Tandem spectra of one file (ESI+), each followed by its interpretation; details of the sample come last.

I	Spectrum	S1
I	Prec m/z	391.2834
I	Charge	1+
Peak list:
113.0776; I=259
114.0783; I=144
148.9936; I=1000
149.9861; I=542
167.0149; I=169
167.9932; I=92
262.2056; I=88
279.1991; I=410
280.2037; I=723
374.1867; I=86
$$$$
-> Ion formula C24H39O4+; adduct and structure open. A better scan would help confirm this. Some main peaks are unassigned, so the spectrum may be mixed. Retention 694 s.

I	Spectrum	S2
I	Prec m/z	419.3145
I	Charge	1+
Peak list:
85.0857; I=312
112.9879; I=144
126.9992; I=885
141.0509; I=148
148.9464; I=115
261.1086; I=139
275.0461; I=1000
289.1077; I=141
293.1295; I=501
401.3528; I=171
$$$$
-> Ion formula C26H43O4+; adduct and structure open. A better scan would help confirm this. Some main peaks are unassigned, so the spectrum may be mixed. Retention 702 s.

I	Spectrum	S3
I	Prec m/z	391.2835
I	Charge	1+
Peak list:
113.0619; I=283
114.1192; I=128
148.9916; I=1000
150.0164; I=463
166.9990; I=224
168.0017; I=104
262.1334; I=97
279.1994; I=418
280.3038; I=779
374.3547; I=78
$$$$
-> Tentative composition C24H39O4+. A better scan would help confirm this. Some main peaks are unassigned, so the spectrum may be mixed. Retention 706 s.

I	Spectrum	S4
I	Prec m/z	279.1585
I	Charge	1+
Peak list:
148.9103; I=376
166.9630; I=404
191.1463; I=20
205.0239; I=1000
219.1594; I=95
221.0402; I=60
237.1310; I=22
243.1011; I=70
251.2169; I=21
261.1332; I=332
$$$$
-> Ion formula C16H23O4+; adduct and structure open. A better scan would help confirm this. Some main peaks are unassigned, so the spectrum may be mixed. Retention 710 s.

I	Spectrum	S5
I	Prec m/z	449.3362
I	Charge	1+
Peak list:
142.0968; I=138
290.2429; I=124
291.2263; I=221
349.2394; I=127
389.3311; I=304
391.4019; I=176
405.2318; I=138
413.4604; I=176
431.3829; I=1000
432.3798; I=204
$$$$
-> Tentative composition C26H45N2O4+. A better scan would help confirm this. Some main peaks are unassigned, so the spectrum may be mixed. Retention 715 s.

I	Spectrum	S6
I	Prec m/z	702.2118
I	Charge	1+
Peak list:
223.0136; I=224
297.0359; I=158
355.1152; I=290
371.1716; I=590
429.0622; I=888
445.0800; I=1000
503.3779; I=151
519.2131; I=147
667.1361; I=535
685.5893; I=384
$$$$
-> Likely siloxane background ion. A better scan would help confirm this. Retention 717 s.

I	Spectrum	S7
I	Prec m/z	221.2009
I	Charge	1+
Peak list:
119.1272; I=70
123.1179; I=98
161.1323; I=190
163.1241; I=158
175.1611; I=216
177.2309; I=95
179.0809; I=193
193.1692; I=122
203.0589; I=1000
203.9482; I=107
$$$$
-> Tentative composition C14H25N2+. A better scan would help confirm this. Some main peaks are unassigned, so the spectrum may be mixed. Retention 720 s.

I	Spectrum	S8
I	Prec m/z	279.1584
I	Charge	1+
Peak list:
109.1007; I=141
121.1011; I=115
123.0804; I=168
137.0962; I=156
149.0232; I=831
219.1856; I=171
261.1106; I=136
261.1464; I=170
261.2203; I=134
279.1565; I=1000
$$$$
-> Likely formula C16H22O4 ([M+H]+, ion C16H23O4+). Retention 720 s.
Peak assignments: m/z 109.1007 C8H13+ (loss of C8H10O4); m/z 121.1011 C9H13+ (loss of C7H10O4); m/z 123.0804 C8H11O+ (loss of C8H12O3); m/z 137.0962 C9H13O+ (loss of C7H10O3); m/z 149.0232 C8H5O3+ (loss of C8H18O); m/z 279.1565 precursor
Chance of each structure for C16H22O4 [M+H]+: Dibutyl phthalate, CCCCOC(=O)c1ccccc1C(=O)OCCCC 0.16; Octyl hydrogen phthalate, CCCCCCCCOC(=O)c1ccccc1C(=O)O 0.06; something else 0.78

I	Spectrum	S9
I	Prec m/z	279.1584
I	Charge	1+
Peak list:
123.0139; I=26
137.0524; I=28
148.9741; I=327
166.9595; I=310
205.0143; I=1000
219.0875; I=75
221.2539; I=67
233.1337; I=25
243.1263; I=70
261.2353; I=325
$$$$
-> Ion formula C16H23O4+; adduct and structure open. A better scan would help confirm this. Some main peaks are unassigned, so the spectrum may be mixed. Retention 721 s.

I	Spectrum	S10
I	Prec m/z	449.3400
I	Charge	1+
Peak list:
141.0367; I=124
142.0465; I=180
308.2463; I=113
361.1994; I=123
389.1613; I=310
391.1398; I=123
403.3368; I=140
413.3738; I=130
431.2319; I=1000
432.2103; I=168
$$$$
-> Tentative composition C26H45N2O4+. A better scan would help confirm this. Some main peaks are unassigned, so the spectrum may be mixed. Retention 724 s.

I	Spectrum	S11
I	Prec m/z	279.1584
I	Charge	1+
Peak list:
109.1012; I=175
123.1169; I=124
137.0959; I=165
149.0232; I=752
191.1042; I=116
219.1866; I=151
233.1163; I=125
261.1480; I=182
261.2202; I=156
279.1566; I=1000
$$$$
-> Likely formula C16H22O4 ([M+H]+, ion C16H23O4+). Retention 731 s.
Peak assignments: m/z 109.1012 C8H13+ (loss of C8H10O4); m/z 123.1169 C9H15+ (loss of C7H8O4); m/z 137.0959 C9H13O+ (loss of C7H10O3); m/z 149.0232 C8H5O3+ (loss of C8H18O); m/z 233.1163 C14H17O3+ (loss of C2H6O); m/z 261.1480 C16H21O3+ (loss of H2O); m/z 279.1566 precursor
Chance of each structure for C16H22O4 [M+H]+: Dibutyl phthalate, CCCCOC(=O)c1ccccc1C(=O)OCCCC 0.30; Diisobutyl phthalate, CC(C)COC(=O)c1ccccc1C(=O)OCC(C)C 0.07; MEHP, CCCCC(CC)COC(=O)c1ccccc1C(=O)O 0.06; Octyl hydrogen phthalate, CCCCCCCCOC(=O)c1ccccc1C(=O)O 0.05; something else 0.52

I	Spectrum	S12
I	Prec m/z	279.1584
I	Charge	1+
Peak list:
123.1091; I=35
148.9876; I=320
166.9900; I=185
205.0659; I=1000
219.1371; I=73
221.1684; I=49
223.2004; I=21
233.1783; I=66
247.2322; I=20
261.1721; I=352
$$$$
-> Ion formula C16H23O4+; adduct and structure open. A better scan would help confirm this. Some main peaks are unassigned, so the spectrum may be mixed. Retention 732 s.

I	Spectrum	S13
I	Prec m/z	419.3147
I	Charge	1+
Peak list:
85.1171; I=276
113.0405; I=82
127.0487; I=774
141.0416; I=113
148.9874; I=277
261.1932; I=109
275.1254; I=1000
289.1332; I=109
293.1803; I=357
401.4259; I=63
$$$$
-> Tentative composition C26H43O4+. A better scan would help confirm this. Some main peaks are unassigned, so the spectrum may be mixed. Retention 747 s.

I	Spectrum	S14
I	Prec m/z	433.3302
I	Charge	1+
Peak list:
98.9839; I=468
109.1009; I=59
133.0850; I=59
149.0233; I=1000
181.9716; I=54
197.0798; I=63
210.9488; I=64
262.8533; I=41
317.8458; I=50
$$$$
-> Tentative composition C27H45O4+. Retention 749 s.
Peak assignments: m/z 109.1009 C8H13+; m/z 149.0233 C8H5O3+; m/z 197.0798 C10H13O4+
Chance of each structure for C27H44O4 [M+H]+: 2-O-decyl 1-O-nonyl benzene-1,2-dicarboxylate, CCCCCCCCCCOC(=O)c1ccccc1C(=O)OCCCCCCCCC 0.16; something else 0.84

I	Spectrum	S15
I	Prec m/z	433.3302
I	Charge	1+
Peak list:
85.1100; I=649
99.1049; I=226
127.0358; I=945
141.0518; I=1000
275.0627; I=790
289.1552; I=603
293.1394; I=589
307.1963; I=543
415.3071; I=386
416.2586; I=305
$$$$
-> Tentative composition C27H45O4+. A better scan would help confirm this. Some main peaks are unassigned, so the spectrum may be mixed. Retention 750 s.

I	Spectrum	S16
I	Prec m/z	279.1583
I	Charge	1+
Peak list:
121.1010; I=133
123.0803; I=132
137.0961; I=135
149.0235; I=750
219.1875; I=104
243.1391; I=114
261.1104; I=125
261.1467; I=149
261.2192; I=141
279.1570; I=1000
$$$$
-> Likely formula C16H22O4 ([M+H]+, ion C16H23O4+). Retention 754 s.
Peak assignments: m/z 121.1010 C9H13+ (loss of C7H10O4); m/z 123.0803 C8H11O+ (loss of C8H12O3); m/z 137.0961 C9H13O+ (loss of C7H10O3); m/z 149.0235 C8H5O3+ (loss of C8H18O); m/z 243.1391 C16H19O2+ (loss of 2 H2O); m/z 261.1467 C16H21O3+ (loss of H2O); m/z 279.1570 precursor
Chance of each structure for C16H22O4 [M+H]+: Dibutyl phthalate, CCCCOC(=O)c1ccccc1C(=O)OCCCC 0.16; Octyl hydrogen phthalate, CCCCCCCCOC(=O)c1ccccc1C(=O)O 0.04; something else 0.80

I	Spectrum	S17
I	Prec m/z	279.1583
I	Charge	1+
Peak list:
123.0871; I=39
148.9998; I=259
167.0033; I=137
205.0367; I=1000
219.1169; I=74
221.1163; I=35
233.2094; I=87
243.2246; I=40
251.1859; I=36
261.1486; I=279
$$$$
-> Tentative composition C16H23O4+. Some main peaks are unassigned, so the spectrum may be mixed. Retention 755 s.

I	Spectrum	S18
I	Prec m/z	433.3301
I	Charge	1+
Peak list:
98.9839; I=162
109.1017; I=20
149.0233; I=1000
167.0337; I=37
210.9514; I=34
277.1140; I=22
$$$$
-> Likely formula C27H44O4 ([M+H]+, ion C27H45O4+). Retention 760 s.
Peak assignments: m/z 149.0233 C8H5O3+
Chance of each structure for C27H44O4 [M+H]+: 2-O-decyl 1-O-nonyl benzene-1,2-dicarboxylate, CCCCCCCCCCOC(=O)c1ccccc1C(=O)OCCCCCCCCC 0.10; something else 0.90

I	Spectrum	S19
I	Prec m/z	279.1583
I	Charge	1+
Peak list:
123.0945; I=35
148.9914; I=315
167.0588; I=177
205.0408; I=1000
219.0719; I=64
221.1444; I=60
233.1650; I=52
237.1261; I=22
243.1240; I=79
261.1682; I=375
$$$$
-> Ion formula C16H23O4+; adduct and structure open. A better scan would help confirm this. Some main peaks are unassigned, so the spectrum may be mixed. Retention 767 s.

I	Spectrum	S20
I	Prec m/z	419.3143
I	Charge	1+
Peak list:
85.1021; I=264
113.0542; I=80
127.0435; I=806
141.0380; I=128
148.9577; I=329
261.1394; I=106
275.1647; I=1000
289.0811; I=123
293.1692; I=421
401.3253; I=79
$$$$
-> Tentative composition C26H43O4+. Some main peaks are unassigned, so the spectrum may be mixed. Retention 772 s.

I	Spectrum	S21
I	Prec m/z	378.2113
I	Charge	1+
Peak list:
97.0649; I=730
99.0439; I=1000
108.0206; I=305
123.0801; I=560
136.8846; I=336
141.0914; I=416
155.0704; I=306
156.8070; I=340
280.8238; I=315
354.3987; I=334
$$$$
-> Likely formula C17H28O8 ([M+NH4]+, ion C17H32NO8+). A better scan would help confirm this. Retention 773 s.
Peak assignments: m/z 97.0649 C6H9O+; m/z 99.0439 C5H7O2+; m/z 108.0206 C6H4O2+•; m/z 123.0801 C8H11O+; m/z 141.0914 C8H13O2+; m/z 155.0704 C8H11O3+
Chance of each structure for C17H28O8 [M+NH4]+: C(OCC(COCC1CO1)(COCC1CO1)COCC1CO1)C1CO1 0.30; CCC(=O)OCC(COC(=O)CC)(COC(=O)CC)COC(=O)CC 0.04; something else 0.66

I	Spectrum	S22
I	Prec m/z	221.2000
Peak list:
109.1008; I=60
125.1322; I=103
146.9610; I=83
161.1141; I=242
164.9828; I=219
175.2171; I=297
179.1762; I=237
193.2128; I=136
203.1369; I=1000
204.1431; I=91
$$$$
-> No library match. No formula scored well. Fragments with one fitting formula: 125.1322 C9H17+, 109.1008 C8H13+. Retention 778 s.

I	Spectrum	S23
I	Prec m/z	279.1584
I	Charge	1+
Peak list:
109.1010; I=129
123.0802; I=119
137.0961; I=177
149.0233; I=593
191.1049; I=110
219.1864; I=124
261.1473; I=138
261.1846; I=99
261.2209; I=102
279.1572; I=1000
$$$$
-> Likely formula C16H22O4 ([M+H]+, ion C16H23O4+). Retention 778 s.
Peak assignments: m/z 109.1010 C8H13+ (loss of C8H10O4); m/z 123.0802 C8H11O+ (loss of C8H12O3); m/z 137.0961 C9H13O+ (loss of C7H10O3); m/z 149.0233 C8H5O3+ (loss of C8H18O); m/z 261.1473 C16H21O3+ (loss of H2O); m/z 279.1572 precursor
Chance of each structure for C16H22O4 [M+H]+: Dibutyl phthalate, CCCCOC(=O)c1ccccc1C(=O)OCCCC 0.30; Diisobutyl phthalate, CC(C)COC(=O)c1ccccc1C(=O)OCC(C)C 0.07; MEHP, CCCCC(CC)COC(=O)c1ccccc1C(=O)O 0.06; Octyl hydrogen phthalate, CCCCCCCCOC(=O)c1ccccc1C(=O)O 0.05; something else 0.52

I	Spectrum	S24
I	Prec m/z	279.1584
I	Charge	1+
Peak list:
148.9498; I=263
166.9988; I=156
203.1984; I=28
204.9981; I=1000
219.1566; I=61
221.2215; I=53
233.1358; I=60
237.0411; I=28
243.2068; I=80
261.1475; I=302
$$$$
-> Ion formula C16H23O4+; adduct and structure open. A better scan would help confirm this. Some main peaks are unassigned, so the spectrum may be mixed. Retention 779 s.

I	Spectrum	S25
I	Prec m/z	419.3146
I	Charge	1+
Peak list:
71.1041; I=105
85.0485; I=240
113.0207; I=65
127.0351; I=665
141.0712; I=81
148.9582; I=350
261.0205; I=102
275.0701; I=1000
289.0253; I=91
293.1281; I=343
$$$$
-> Ion formula C26H43O4+; adduct and structure open. A better scan would help confirm this. Some main peaks are unassigned, so the spectrum may be mixed. Retention 784 s.

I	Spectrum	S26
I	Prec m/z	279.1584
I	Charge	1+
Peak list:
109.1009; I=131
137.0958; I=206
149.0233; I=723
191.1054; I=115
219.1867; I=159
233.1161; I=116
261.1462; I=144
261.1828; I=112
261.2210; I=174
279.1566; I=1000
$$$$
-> Likely formula C16H22O4 ([M+H]+, ion C16H23O4+). Retention 789 s.
Peak assignments: m/z 109.1009 C8H13+ (loss of C8H10O4); m/z 137.0958 C9H13O+ (loss of C7H10O3); m/z 149.0233 C8H5O3+ (loss of C8H18O); m/z 191.1054 C12H15O2+ (loss of C4H8O2); m/z 233.1161 C14H17O3+ (loss of C2H6O); m/z 279.1566 precursor
Chance of each structure for C16H22O4 [M+H]+: Dibutyl phthalate, CCCCOC(=O)c1ccccc1C(=O)OCCCC 0.16; Octyl hydrogen phthalate, CCCCCCCCOC(=O)c1ccccc1C(=O)O 0.04; something else 0.80

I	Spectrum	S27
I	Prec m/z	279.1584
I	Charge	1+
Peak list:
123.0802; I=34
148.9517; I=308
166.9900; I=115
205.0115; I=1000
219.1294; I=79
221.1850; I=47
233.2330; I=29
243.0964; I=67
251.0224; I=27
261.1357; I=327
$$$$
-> Ion formula C16H23O4+; adduct and structure open. A better scan would help confirm this. Some main peaks are unassigned, so the spectrum may be mixed. Retention 790 s.

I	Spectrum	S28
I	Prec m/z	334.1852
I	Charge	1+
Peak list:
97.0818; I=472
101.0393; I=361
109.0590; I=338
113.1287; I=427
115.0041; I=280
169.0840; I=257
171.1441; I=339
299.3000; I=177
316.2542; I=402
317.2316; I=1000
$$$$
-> Tentative composition C15H28NO7+. A better scan would help confirm this. Some main peaks are unassigned, so the spectrum may be mixed. Retention 793 s.

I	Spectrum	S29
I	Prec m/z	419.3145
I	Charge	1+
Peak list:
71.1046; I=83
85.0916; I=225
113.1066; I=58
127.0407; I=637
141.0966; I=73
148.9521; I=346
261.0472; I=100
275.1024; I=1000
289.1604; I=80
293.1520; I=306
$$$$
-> Ion formula C26H43O4+; adduct and structure open. A better scan would help confirm this. Some main peaks are unassigned, so the spectrum may be mixed. Retention 796 s.

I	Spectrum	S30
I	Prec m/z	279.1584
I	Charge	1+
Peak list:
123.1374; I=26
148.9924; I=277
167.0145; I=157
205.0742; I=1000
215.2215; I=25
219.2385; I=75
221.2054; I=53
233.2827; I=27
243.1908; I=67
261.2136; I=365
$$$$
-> Ion formula C16H23O4+; adduct and structure open. A better scan would help confirm this. Some main peaks are unassigned, so the spectrum may be mixed. Retention 801 s.

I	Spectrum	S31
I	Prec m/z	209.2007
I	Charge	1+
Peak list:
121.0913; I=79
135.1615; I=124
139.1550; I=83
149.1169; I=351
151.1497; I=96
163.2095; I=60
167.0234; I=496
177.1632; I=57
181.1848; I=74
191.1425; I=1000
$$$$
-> Ion formula C13H25N2+; adduct and structure open. A better scan would help confirm this. Some main peaks are unassigned, so the spectrum may be mixed. Retention 804 s.

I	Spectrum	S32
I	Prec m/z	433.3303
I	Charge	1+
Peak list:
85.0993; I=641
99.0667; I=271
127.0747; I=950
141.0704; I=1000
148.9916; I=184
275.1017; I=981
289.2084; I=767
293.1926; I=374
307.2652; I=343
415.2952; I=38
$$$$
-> Tentative composition C27H45O4+. A better scan would help confirm this. Some main peaks are unassigned, so the spectrum may be mixed. Retention 806 s.

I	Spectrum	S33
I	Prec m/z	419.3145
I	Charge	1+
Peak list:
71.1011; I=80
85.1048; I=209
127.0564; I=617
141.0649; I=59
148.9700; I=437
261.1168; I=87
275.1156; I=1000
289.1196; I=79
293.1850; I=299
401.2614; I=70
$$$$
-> Tentative composition C26H43O4+. A better scan would help confirm this. Some main peaks are unassigned, so the spectrum may be mixed. Retention 807 s.

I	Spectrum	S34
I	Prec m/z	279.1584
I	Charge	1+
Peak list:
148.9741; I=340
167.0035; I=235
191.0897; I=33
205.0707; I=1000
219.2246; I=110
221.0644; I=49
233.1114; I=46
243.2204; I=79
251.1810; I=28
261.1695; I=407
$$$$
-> Ion formula C16H23O4+; adduct and structure open. A better scan would help confirm this. Some main peaks are unassigned, so the spectrum may be mixed. Retention 815 s.

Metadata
Mass spectrometer: LTQ Velos ETD
Method: LC-MS/MS lipidomics, positive mode
Run type: blank
Project: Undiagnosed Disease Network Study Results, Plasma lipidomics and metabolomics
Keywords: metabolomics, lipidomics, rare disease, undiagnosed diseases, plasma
